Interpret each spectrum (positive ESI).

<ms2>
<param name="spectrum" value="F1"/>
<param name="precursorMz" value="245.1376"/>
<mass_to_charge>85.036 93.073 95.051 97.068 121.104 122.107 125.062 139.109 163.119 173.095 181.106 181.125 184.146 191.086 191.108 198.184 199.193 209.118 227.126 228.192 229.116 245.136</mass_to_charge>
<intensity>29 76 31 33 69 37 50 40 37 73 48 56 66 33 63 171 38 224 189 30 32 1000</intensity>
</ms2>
Ion formula probably C12H21O5+. Retention 192 s.

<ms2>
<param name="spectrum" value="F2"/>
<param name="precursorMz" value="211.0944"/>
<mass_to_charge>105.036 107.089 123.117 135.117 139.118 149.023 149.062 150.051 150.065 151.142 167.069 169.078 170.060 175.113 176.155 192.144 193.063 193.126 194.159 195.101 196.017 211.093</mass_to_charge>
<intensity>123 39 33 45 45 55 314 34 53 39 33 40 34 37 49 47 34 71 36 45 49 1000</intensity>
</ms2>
No formula scored well. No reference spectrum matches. Retention 192 s.

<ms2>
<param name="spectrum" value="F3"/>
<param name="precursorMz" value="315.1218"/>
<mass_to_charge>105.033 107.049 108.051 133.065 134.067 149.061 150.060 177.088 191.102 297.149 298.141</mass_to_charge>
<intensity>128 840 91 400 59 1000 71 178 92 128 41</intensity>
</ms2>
C18H19O5+; most likely C18H18O5 as [M+H]+. No structure assigned. This scan alone may not settle the call. (p = 0.78). Retention 193 s.
Ranked candidates for C18H18O5 [M+H]+: 11% Diethylene glycol dibenzoate, O=C(OCCOCCOC(=O)c1ccccc1)c1ccccc1; 3% 4'-Hydroxyenterolactone, O=C1OCC(Cc2ccc(O)c(O)c2)C1Cc1cccc(O)c1; 86% other
Peak formulas, by exact mass: 105.033 C7H5O+; 107.049 C7H7O+; 133.065 C9H9O+; 149.061 C9H9O2+

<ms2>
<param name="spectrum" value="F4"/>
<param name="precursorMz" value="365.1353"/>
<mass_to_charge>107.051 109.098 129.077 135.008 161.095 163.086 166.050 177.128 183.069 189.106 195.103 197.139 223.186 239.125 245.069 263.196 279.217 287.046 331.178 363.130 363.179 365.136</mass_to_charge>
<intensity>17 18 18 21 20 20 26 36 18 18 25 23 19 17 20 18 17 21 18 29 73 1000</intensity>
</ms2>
The ion is C20H22NaO5+. Another ion of the same compound would help confirm this. Retention 194 s.

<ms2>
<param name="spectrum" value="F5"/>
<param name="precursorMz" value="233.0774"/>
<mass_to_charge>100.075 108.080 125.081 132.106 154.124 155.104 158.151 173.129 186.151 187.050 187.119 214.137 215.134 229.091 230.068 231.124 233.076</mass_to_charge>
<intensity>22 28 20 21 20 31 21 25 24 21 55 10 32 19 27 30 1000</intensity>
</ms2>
Ion formula probably C11H14NaO4+. Another ion of the same compound would help confirm this. Retention 194 s.

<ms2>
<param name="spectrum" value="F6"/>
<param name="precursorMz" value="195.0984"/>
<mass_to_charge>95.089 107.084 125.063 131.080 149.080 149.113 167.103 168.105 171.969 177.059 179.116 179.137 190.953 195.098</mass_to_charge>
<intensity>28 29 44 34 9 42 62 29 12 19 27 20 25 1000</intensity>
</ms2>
Ion formula probably C9H16NaO3+. This scan alone may not settle the call. Retention 194 s.

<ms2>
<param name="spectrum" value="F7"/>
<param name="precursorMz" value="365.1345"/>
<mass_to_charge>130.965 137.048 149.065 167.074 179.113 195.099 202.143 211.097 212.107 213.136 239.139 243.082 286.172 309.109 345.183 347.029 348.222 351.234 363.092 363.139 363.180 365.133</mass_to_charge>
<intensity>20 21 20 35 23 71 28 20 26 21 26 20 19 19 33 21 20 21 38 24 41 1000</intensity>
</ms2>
The ion is C20H22NaO5+. Another ion of the same compound would help confirm this. Retention 195 s.

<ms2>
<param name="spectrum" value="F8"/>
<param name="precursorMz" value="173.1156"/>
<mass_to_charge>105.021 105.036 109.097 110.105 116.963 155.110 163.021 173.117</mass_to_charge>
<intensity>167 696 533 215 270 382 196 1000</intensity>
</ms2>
The ion is C9H17O3+. This scan alone may not settle the call. Much of the strong signal is not assigned to this ion. Retention 196 s.

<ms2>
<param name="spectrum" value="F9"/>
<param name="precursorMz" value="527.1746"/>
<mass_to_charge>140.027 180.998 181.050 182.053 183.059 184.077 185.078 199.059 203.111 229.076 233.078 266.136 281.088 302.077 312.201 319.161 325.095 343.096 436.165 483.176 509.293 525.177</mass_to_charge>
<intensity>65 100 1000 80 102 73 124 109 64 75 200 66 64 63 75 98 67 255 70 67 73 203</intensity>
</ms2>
C24H31O13+; most likely C24H30O13 as [M+H]+. No structure assigned. This scan alone may not settle the call. (p = 0.76). Retention 199 s.
Ranked candidates for C24H30O13 [M+H]+: 20% COc1cc(C(=O)OCC2OC(Oc3cc(OC)c(OC)c(OC)c3)C(O)C(O)C2O)cc(OC)c1O; 3% COc1cc(OC)c(OC2OC(COC(=O)c3cc(OC)c(O)c(OC)c3)C(O)C(O)C2O)c(OC)c1 (in silico); 77% other
Peak formulas, by exact mass: 180.998 C4H5O8+; 181.050 C9H9O4+; 199.059 C9H11O5+; 281.088 C10H17O9+; 325.095 C15H17O8+

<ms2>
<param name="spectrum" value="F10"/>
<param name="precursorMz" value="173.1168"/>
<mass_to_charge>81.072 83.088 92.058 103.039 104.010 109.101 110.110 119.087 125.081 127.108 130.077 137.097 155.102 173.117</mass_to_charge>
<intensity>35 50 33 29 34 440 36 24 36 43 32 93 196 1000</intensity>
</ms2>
C9H17O3+; most likely C9H16O3 as [M+H]+. No structure assigned. (p = 0.89). Retention 200 s.
Ranked candidates for C9H16O3 [M+H]+: 7% Hexacyclonate, O=C(O)CC1(CO)CCCCC1; 5% 8-oxo-nonanoic acid, CC(=O)CCCCCCC(=O)O; 4% FA 9:1+1O, O=CCCCCCCCC(=O)O; 84% other
Peak formulas, by exact mass: 81.072 C6H9+ (C3H8O3 lost); 103.039 C4H7O3+ (C5H10 lost); 109.101 C8H13+ (CH2O2 + H2O lost); 119.087 C9H11+ (3 H2O lost); 137.097 C9H13O+ (2 H2O lost); 173.117 C9H17O3+ precursor

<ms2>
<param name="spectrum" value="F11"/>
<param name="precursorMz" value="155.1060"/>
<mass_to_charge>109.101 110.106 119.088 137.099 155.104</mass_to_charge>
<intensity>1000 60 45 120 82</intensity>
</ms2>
C9H15O2+; most likely C9H14O2 as [M+H]+. No structure assigned. This scan alone may not settle the call. (p = 0.91). Retention 200 s.
Ranked candidates for C9H14O2 [M+H]+: 34% 4-methyl-2-propan-2-yl-2,3-dihydropyran-6-one, CC1=CC(=O)OC(C(C)C)C1; 14% 2-nonen-4-olide, CCCCCC1C=CC(=O)O1; 3% 2-butan-2-yl-2,3-dihydropyran-6-one, CCC(C)C1CC=CC(=O)O1; 3% 2-butyl-3-methyl-2H-furan-5-one, CCCCC1OC(=O)C=C1C; 3% 2-(3-methylcyclohexen-1-yl)acetic acid, CC1C=C(CC(=O)O)CCC1; 43% other
Peak formulas, by exact mass: 109.101 C8H13+ (CH2O2 lost)

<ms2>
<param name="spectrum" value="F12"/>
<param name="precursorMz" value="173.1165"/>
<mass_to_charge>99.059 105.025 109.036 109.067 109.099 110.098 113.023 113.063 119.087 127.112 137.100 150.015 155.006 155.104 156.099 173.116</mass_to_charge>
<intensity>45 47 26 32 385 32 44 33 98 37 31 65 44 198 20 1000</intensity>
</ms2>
The ion is C9H17O3+. This scan alone may not settle the call. Retention 201 s.

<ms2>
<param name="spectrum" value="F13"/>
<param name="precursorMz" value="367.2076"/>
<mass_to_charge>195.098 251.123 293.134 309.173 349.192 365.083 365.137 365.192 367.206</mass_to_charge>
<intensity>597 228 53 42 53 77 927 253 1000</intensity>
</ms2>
The ion is C18H32NaO6+. Another ion of the same compound would help confirm this. Retention 203 s.

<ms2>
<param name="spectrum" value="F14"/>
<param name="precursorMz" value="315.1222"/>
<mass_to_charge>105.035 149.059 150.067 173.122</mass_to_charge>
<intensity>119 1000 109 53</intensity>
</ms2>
Likely Diethylene glycol dibenzoate, O=C(OCCOCCOC(=O)c1ccccc1)c1ccccc1 (C18H18O5, [M+H]+). This scan alone may not settle the call. (p = 0.87). Retention 203 s.
Ranked candidates for C18H18O5 [M+H]+: 87% Diethylene glycol dibenzoate, O=C(OCCOCCOC(=O)c1ccccc1)c1ccccc1; 13% other
Peak formulas, by exact mass: 105.035 C7H5O+ benzoyl; 149.059 C9H9O2+

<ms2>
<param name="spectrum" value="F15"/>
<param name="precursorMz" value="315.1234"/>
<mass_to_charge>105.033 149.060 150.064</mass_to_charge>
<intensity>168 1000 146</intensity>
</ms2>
Likely Diethylene glycol dibenzoate, O=C(OCCOCCOC(=O)c1ccccc1)c1ccccc1 (C18H18O5, [M+H]+). This scan alone may not settle the call. (p = 0.87). Retention 204 s.
Ranked candidates for C18H18O5 [M+H]+: 87% Diethylene glycol dibenzoate, O=C(OCCOCCOC(=O)c1ccccc1)c1ccccc1; 13% other
Peak formulas, by exact mass: 105.033 C7H5O+ benzoyl; 149.060 C9H9O2+

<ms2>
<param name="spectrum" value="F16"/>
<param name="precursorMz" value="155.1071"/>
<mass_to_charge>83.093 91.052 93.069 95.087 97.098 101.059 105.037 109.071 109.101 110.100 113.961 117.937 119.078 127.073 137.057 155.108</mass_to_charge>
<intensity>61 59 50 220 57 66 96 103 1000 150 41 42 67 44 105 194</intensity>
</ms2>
Ion formula probably C9H15O2+. (p = 0.80). Retention 204 s.
Peak formulas, by exact mass: 93.069 C7H9+ (C2H6O2 lost); 95.087 C7H11+ (C2H4O2 lost); 101.059 C5H9O2+ (C4H6 lost); 109.101 C8H13+ (CH2O2 lost); 155.108 C9H15O2+ precursor

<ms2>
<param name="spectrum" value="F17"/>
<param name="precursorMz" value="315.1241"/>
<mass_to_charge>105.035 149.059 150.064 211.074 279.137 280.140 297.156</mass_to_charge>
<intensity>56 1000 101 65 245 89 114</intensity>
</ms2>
Likely Diethylene glycol dibenzoate, O=C(OCCOCCOC(=O)c1ccccc1)c1ccccc1 (C18H18O5, [M+H]+). This scan alone may not settle the call. (p = 0.82). Retention 207 s.
Ranked candidates for C18H18O5 [M+H]+: 82% Diethylene glycol dibenzoate, O=C(OCCOCCOC(=O)c1ccccc1)c1ccccc1; 18% other
Peak formulas, by exact mass: 149.059 C9H9O2+; 211.074 C14H11O2+

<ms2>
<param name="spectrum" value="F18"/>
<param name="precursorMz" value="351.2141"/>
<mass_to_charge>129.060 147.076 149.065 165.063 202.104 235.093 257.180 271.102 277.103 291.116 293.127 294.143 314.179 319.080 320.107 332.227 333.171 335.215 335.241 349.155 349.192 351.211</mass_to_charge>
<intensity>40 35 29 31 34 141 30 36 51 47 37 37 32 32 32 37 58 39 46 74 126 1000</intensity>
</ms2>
Ion formula probably C18H32NaO5+. Another ion of the same compound would help confirm this. Retention 207 s.

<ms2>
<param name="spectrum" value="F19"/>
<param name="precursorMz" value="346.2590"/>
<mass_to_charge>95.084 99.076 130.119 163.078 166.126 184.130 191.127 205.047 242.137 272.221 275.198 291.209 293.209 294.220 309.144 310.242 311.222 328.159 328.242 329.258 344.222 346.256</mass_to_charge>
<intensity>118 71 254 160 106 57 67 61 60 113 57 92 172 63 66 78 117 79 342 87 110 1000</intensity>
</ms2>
Ion formula probably C18H36NO5+. This scan alone may not settle the call. Retention 208 s.

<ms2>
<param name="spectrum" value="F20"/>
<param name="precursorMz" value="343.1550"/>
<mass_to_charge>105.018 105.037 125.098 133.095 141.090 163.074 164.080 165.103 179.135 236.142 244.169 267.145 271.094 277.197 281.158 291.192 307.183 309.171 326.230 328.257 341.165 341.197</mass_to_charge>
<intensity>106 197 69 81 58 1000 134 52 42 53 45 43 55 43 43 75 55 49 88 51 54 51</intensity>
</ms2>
Tentatively Di(propylene glycol) dibenzoate, CC(COCC(C)OC(=O)c1ccccc1)OC(=O)c1ccccc1 (C20H22O5, [M+H]+). (p = 0.54). Retention 208 s.
Ranked candidates for C20H22O5 [M+H]+: 54% Di(propylene glycol) dibenzoate, CC(COCC(C)OC(=O)c1ccccc1)OC(=O)c1ccccc1; 6% 2-(2-benzoyloxypropoxy)propyl benzoate, CC(COC(=O)c1ccccc1)OCC(C)OC(=O)c1ccccc1; 5% 3-(3-benzoyloxypropoxy)propyl benzoate, O=C(OCCCOCCCOC(=O)c1ccccc1)c1ccccc1; 35% other
Peak formulas, by exact mass: 105.018 C3H5O4+; 141.090 C8H13O2+; 163.074 C10H11O2+; 271.094 C16H15O4+ (C4H8O lost)

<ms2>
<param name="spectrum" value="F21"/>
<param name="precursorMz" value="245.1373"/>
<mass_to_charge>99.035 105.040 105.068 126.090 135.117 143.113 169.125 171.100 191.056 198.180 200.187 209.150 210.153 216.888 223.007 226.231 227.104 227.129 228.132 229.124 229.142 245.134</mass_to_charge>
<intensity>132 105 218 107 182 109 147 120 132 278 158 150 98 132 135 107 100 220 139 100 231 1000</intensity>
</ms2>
Losses from the precursor: H2O to 227.129. Low-mass fragments fit 135.117 C10H15+. No formula scored well. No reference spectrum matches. Retention 209 s.

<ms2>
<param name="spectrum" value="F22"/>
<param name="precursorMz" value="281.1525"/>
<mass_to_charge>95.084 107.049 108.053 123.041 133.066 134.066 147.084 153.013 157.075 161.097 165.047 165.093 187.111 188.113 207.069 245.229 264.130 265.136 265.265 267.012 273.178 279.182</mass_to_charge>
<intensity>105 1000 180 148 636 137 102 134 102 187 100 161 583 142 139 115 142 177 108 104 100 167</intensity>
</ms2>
No formula scored well. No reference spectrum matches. Retention 209 s.

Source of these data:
Organism or sample type: Homo sapiens
MS platform: maXis
Treatment: decomposition of donor body outdoors
Material: skin swab
Method: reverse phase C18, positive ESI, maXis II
Extract: 80% methanol
Clinical group: deceased
Title: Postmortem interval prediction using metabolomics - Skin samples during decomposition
